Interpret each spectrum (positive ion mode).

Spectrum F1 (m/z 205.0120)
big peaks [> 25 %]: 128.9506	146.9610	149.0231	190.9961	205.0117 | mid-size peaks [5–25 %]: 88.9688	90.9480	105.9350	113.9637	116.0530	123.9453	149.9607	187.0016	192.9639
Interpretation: Likely inorganic or metal-containing ion. RT 20 s.

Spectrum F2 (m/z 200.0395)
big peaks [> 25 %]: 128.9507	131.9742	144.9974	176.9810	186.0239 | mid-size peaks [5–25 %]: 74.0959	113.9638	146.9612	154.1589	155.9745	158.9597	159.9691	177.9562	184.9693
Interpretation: Unknown. RT 21 s.

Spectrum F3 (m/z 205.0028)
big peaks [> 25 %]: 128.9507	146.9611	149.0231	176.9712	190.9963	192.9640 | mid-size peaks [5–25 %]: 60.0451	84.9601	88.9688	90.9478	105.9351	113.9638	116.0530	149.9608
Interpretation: Likely inorganic or metal-containing ion. RT 23 s.

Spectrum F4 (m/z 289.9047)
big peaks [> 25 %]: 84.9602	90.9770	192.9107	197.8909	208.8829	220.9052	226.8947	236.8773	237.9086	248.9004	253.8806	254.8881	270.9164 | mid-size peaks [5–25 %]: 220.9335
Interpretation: Likely inorganic or metal-containing ion. RT 23 s.

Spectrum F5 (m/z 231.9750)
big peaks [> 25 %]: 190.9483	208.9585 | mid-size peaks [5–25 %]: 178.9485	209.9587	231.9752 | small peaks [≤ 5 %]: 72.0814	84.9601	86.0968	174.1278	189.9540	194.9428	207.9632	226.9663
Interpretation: Likely inorganic or metal-containing ion. RT 38 s.

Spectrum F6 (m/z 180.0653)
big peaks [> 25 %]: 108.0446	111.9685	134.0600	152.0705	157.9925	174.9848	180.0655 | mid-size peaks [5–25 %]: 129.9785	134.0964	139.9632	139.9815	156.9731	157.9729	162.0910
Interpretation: Best ion formula, uncertain: C9H10NO3+. Some main peaks are unassigned, so the spectrum may be mixed. RT 43 s.

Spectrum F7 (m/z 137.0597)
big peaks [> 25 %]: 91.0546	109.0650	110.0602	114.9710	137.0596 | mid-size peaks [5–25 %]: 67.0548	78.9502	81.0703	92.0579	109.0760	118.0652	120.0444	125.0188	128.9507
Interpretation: Likely formula C8H8O2 ([M+H]+, ion C8H9O2+). RT 49 s.

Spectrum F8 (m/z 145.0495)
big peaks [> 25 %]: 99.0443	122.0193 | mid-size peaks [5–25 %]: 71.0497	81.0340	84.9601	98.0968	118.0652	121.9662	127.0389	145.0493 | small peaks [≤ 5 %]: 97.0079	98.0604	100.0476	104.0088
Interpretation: Ion formula C6H9O4+; adduct and structure open. RT 52 s.
Annotated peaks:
- 145.0493 C6H9O4+ precursor
- 127.0389 C6H7O3+ (H2O lost)
- 99.0443 C5H7O2+ (CH2O2 lost)
- 81.0340 C5H5O+ (CH2O2 + H2O lost)
- 71.0497 C4H7O+ (C2H2O3 lost)

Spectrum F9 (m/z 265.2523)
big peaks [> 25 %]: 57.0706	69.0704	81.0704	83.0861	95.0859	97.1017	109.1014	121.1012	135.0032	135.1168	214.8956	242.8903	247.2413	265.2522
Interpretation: Ion formula C18H33O+; adduct and structure open. RT 72 s.
Annotated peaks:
- 265.2522 C18H33O+ precursor
- 135.1168 C10H15+
- 121.1012 C9H13+
- 109.1014 C8H13+
- 97.1017 C7H13+
- 95.0859 C7H11+
- 83.0861 C6H11+
- 81.0704 C6H9+
- 69.0704 C5H9+
- 57.0706 C4H9+

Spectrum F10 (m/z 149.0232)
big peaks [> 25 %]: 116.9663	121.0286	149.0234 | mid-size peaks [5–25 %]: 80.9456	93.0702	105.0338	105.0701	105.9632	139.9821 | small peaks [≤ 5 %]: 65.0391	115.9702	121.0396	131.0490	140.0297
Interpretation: Ion formula C8H5O3+; adduct and structure open. Possibly formed in the source. RT 73 s.

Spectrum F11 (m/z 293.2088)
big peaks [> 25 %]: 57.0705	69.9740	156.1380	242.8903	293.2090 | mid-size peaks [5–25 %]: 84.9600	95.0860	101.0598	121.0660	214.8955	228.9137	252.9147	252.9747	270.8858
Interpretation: Best ion formula, uncertain: C16H30NaO3+. This ion alone may not settle the call. RT 97 s.

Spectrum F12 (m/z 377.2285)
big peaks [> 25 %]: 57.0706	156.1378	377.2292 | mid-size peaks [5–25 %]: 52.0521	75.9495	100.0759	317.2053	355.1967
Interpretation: Low-mass fragments fit 100.0759 C5H10NO+, 57.0706 C4H9+. RT 97 s.

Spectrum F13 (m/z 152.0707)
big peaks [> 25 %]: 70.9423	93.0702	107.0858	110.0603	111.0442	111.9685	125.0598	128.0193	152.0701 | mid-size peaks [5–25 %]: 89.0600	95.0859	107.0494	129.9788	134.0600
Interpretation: Ion formula C8H10NO2+; adduct and structure open. RT 102 s.
Annotated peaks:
- 152.0701 C8H10NO2+ precursor
- 134.0600 C8H8NO+ (H2O lost)
- 125.0598 C7H9O2+ (HCN lost)
- 111.0442 C6H7O2+ (C2H3N lost)
- 110.0603 C6H8NO+ (C2H2O lost)
- 107.0494 C7H7O+ (CH3NO lost)
- 93.0702 C7H9+ (CHNO2 lost)

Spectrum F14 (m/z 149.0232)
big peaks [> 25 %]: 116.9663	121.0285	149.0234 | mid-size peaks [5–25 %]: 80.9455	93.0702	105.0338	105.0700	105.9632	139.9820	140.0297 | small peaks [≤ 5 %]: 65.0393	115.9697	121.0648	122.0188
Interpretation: Ion formula C8H5O3+; adduct and structure open. Possibly formed in the source. RT 145 s.

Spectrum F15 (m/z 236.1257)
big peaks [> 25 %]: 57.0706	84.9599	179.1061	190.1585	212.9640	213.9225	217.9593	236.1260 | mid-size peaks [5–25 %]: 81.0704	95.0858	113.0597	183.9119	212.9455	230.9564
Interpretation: Best ion formula, uncertain: C11H19NNaO3+. This ion alone may not settle the call. RT 190 s.

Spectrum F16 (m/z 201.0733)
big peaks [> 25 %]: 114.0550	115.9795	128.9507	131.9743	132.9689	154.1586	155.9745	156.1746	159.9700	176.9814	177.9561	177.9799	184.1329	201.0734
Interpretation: No confident match or formula. RT 191 s.

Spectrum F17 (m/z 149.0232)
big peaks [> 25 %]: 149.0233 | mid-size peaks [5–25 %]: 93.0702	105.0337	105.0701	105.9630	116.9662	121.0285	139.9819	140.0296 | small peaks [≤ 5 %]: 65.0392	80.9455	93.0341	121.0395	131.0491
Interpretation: Ion formula C8H5O3+; adduct and structure open. Possibly formed in the source. RT 193 s.

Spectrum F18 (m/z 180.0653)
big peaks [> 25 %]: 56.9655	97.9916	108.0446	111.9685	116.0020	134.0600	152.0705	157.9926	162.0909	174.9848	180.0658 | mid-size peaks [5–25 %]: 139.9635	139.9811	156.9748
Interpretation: Best ion formula, uncertain: C9H10NO3+. The call may need more than this one scan. Some main peaks are unassigned, so the spectrum may be mixed. RT 220 s.

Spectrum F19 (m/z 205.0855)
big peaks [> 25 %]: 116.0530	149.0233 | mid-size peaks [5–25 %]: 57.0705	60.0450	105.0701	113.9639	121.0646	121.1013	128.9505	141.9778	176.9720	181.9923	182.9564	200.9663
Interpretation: Best ion formula, uncertain: C12H13O3+. Possibly formed in the source. RT 224 s.

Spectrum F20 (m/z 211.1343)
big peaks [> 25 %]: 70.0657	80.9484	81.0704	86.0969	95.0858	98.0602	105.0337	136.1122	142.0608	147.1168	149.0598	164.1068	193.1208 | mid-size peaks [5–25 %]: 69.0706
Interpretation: Low-mass fragments fit 147.1168 C11H15+, 136.1122 C9H14N+, 95.0858 C7H11+, 86.0969 C5H12N+, 81.0704 C6H9+, 69.0706 C5H9+. RT 229 s.

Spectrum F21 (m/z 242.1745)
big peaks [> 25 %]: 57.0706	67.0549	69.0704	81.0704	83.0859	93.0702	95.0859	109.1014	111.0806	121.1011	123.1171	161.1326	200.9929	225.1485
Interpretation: Likely formula C13H20O3 ([M+NH4]+, ion C13H24NO3+). RT 229 s.
Annotated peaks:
- 225.1485 C13H21O3+ (NH3 lost)
- 161.1326 C12H17+ (CH7NO3 lost)
- 123.1171 C9H15+
- 121.1011 C9H13+
- 111.0806 C7H11O+
- 109.1014 C8H13+
- 95.0859 C7H11+
- 93.0702 C7H9+
- 83.0859 C6H11+
- 81.0704 C6H9+
- 69.0704 C5H9+
- 67.0549 C5H7+
- 57.0706 C4H9+

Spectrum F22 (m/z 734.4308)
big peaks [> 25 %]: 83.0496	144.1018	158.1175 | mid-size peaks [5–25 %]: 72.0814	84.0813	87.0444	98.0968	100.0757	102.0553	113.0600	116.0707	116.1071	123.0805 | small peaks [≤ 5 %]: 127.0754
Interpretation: Best ion formula, uncertain: C36H64NO14+. RT 250 s.
Annotated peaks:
- 158.1175 C8H16NO2+
- 144.1018 C7H14NO2+
- 127.0754 C7H11O2+
- 123.0805 C8H11O+
- 116.1071 C6H14NO+
- 116.0707 C5H10NO2+
- 113.0600 C6H9O2+
- 102.0553 C4H8NO2+
- 100.0757 C5H10NO+
- 98.0968 C6H12N+
- 87.0444 C4H7O2+
- 84.0813 C5H10N+
- 83.0496 C5H7O+
- 72.0814 C4H10N+

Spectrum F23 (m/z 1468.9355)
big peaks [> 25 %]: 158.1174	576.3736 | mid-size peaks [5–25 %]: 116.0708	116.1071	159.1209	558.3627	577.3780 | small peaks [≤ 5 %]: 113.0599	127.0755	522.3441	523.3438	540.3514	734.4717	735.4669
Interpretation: Low-mass fragments fit 158.1174 C8H16NO2+, 116.1071 C6H14NO+, 116.0708 C5H10NO2+. RT 254 s.

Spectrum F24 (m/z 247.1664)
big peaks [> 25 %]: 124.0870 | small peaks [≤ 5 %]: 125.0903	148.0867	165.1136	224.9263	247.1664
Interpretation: Best ion formula, uncertain: C12H19N6+. RT 279 s.
Annotated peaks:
- 247.1664 C12H19N6+ precursor
- 124.0870 C6H10N3+

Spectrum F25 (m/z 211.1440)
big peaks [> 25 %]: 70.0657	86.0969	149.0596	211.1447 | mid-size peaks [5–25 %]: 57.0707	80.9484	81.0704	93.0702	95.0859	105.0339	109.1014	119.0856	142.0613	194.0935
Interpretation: Best ion formula, uncertain: C11H19N2O2+. RT 281 s.
Annotated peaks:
- 211.1447 C11H19N2O2+ precursor
- 119.0856 C9H11+ (C2H8N2O2 lost)
- 109.1014 C8H13+
- 105.0339 C7H5O+
- 95.0859 C7H11+
- 93.0702 C7H9+
- 86.0969 C5H12N+
- 81.0704 C6H9+
- 70.0657 C4H8N+
- 57.0707 C4H9+

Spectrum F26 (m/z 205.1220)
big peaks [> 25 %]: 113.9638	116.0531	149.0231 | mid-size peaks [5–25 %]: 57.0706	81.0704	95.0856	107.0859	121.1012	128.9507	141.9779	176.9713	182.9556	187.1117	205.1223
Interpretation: Best ion formula, uncertain: C13H17O2+. Some main peaks are unassigned, so the spectrum may be mixed. RT 295 s.

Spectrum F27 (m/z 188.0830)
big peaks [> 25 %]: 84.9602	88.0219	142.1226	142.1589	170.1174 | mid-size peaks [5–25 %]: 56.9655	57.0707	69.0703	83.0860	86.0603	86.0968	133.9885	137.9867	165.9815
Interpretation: Low-mass fragments fit 86.0968 C5H12N+, 86.0603 C4H8NO+, 83.0860 C6H11+, 69.0703 C5H9+. RT 299 s.

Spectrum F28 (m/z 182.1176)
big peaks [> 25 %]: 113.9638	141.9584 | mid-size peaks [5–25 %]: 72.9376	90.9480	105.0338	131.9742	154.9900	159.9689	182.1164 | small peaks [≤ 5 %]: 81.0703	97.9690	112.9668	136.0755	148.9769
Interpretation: Best ion formula, uncertain: C10H16NO2+. The call may need more than this one scan. Some main peaks are unassigned, so the spectrum may be mixed. RT 339 s.

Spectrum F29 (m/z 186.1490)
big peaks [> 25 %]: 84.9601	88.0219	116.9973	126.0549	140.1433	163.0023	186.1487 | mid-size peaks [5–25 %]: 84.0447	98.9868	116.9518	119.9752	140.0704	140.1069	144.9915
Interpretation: Likely formula C10H19NO2 ([M+H]+, ion C10H20NO2+). Some main peaks are unassigned, so the spectrum may be mixed. RT 374 s.

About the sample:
Mass spectrometer: Q Exactive
Preparation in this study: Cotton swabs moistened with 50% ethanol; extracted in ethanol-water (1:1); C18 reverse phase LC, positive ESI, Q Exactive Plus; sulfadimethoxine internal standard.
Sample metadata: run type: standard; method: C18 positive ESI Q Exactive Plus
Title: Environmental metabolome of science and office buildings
